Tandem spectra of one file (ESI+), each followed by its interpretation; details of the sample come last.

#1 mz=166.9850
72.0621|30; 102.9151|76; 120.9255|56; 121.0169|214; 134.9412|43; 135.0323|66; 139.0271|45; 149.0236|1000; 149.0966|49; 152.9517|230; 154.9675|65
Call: Likely inorganic or metal-containing ion. This scan alone may not settle the call. Confidence 0.78. Elutes at 1337 s.

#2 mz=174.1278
55.9423|7; 118.0654|21 <C8H8N+>; 130.9821|8; 131.9819|8; 132.0810|116 <C9H10N+>; 144.0810|14 <C10H10N+>; 145.0889|16 <C10H11N+•>; 158.0967|7 <C11H12N+>; 159.0134|20; 159.1044|26 <C11H13N+•>; 160.0126|86; 174.1280|1000 <C12H16N+ (precursor)>
Call: [M+H]+ of C12H15N; best candidate, uncertain: 2,2,4-Trimethyl-1,2-dihydroquinoline, CC1=CC(C)(C)Nc2ccccc21. Confidence 0.68. Elutes at 1330 s.
Ranked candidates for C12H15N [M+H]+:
- 2,2,4-Trimethyl-1,2-dihydroquinoline, CC1=CC(C)(C)Nc2ccccc21: 0.68
- not listed: 0.32

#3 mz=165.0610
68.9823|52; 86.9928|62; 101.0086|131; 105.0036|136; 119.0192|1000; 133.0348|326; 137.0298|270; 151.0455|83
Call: Reads as magnesium adduct ion (MgC4H13O5+). Confidence 0.94. Elutes at 1333 s.

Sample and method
Acquired on: Q Exactive HF
Run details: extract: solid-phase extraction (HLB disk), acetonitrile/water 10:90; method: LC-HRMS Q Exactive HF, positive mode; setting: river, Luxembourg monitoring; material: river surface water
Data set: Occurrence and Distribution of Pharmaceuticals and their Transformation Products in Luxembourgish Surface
